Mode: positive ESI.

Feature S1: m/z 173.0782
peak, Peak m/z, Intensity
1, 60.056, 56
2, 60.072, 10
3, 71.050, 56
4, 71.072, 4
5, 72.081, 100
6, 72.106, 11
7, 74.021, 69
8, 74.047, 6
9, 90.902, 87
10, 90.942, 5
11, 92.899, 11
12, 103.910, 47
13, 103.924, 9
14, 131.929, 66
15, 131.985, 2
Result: Unassigned. tR 105 s.

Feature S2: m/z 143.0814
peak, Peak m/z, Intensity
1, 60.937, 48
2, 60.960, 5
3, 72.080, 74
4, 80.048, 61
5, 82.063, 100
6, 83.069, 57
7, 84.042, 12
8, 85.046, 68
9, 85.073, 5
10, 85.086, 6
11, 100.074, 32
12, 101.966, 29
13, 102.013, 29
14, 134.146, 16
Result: Ion C6H11N2O2+, likely [M+H]+ of C6H10N2O2; structure open. Much of the strong signal is not assigned to this ion. tR 111 s.

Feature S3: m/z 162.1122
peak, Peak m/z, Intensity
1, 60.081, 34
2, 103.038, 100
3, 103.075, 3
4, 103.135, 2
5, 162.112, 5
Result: The ion is C7H16NO3+. tR 70 s.

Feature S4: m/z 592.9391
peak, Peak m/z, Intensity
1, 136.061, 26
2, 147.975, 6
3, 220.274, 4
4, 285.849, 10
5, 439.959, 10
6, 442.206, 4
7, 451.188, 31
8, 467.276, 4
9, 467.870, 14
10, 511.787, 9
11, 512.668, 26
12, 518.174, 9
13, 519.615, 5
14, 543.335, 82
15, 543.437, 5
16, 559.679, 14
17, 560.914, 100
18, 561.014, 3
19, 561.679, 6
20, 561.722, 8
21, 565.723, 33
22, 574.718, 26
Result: Likely inorganic or metal-containing ion. tR 24 s.

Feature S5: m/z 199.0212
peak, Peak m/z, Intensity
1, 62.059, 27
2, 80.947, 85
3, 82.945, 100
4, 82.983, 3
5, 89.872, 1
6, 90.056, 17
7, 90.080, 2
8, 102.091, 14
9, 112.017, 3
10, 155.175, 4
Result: Likely inorganic or metal-containing ion. tR 84 s.

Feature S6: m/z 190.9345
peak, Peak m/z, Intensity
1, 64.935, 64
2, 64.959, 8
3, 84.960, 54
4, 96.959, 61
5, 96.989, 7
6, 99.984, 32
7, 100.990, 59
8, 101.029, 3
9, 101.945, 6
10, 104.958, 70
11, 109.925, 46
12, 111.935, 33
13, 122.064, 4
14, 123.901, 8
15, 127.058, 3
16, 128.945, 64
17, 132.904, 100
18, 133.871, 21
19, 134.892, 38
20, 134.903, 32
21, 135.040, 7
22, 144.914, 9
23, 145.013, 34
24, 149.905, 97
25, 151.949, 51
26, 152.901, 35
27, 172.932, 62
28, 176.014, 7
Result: Likely inorganic or metal-containing ion. tR 51 s.

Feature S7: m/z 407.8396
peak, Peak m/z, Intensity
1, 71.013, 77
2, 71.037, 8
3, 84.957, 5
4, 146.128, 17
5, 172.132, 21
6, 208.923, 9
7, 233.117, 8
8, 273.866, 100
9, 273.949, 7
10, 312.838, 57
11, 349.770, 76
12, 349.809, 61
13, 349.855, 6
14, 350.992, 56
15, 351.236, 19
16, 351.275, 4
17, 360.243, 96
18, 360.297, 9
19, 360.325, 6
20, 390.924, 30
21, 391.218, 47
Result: Unassigned. tR 35 s.

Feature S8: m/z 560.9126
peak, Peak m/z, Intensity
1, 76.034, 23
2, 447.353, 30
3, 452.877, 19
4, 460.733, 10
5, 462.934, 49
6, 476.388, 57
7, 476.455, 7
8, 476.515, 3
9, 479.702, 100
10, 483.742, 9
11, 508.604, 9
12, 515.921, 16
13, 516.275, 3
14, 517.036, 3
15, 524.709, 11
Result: Likely inorganic or metal-containing ion. tR 30 s.

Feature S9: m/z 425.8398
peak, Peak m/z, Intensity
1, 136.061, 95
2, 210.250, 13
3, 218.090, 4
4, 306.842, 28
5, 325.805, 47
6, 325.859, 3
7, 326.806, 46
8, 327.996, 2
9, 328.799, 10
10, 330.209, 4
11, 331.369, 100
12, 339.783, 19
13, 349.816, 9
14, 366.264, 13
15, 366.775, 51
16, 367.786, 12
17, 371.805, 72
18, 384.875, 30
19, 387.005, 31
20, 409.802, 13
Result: Likely inorganic or metal-containing ion. tR 29 s.

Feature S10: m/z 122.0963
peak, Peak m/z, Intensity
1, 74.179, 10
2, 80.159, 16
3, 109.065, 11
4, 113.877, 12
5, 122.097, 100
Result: The ion is C8H12N+. A better scan would help confirm this. tR 89 s.

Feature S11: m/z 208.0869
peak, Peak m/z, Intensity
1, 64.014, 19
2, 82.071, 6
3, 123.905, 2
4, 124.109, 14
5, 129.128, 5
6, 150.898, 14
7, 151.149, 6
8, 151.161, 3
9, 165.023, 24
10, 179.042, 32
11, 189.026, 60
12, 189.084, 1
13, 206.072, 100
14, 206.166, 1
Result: No confident match or formula. tR 57 s.

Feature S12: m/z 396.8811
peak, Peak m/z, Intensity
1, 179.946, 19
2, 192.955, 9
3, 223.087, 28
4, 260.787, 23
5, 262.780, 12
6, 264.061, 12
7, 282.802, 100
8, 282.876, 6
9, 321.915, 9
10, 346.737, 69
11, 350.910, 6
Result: Likely inorganic or metal-containing ion. tR 35 s.

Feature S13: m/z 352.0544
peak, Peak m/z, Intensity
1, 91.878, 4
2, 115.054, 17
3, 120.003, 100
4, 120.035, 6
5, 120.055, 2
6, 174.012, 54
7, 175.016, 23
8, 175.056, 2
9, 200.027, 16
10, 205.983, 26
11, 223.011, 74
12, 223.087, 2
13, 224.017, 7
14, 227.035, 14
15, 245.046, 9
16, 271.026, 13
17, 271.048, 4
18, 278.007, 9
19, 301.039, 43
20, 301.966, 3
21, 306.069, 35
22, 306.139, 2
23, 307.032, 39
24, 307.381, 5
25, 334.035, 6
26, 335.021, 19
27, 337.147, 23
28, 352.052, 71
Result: Neutral losses: CH3NO to 307.032, C5H7NO3 to 223.011. tR 92 s.

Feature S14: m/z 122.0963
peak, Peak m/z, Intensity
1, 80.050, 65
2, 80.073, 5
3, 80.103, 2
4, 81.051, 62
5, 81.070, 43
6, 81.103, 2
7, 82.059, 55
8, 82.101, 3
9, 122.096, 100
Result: The ion is C8H12N+. tR 119 s.

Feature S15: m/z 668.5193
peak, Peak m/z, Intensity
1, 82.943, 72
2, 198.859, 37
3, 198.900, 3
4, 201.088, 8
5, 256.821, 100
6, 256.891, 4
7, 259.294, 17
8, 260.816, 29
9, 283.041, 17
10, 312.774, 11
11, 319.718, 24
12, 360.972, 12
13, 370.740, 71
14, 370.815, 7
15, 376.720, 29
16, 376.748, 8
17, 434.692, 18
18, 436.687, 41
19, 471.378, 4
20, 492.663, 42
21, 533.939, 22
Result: Likely inorganic or metal-containing ion. tR 81 s.

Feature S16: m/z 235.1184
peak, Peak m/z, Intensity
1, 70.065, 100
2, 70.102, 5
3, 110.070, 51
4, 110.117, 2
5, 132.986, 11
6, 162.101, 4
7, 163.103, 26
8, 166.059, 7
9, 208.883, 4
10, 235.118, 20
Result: Tentatively Cyclo(his-pro), O=C1C(Cc2cnc[nH]2)N=C(O)C2CCCN12 (C11H14N4O2, [M+H]+). tR 100 s.
Candidates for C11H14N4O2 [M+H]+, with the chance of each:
- Cyclo(his-pro), O=C1C(Cc2cnc[nH]2)N=C(O)C2CCCN12 (64%)
- something else (36%)
Assigned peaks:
- 70.065 C4H8N+ (loss of C7H7N3O2)
- 235.118 precursor

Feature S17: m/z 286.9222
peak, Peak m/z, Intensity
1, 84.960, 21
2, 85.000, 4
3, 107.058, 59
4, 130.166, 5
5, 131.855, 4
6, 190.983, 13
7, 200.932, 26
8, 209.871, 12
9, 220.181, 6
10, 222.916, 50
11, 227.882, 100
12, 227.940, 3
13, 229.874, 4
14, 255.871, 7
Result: Likely inorganic or metal-containing ion. tR 22 s.

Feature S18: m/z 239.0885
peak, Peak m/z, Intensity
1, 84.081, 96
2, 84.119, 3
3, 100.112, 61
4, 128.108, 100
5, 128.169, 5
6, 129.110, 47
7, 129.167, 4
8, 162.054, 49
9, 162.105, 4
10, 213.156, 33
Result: No annotation. tR 122 s.

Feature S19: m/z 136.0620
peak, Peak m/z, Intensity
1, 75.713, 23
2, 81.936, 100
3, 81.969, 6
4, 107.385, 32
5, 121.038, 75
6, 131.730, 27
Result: Ion formula probably C5H6N5+. Much of the strong signal is not assigned to this ion. tR 124 s.

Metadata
Sample origin: Homo sapiens
Mass spectrometer: 6540 Q-TOF LC/MS
Treatment: IL-12/IL-18 cytokines
Material: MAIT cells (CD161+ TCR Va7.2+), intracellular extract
Time: 16 h
Dataset: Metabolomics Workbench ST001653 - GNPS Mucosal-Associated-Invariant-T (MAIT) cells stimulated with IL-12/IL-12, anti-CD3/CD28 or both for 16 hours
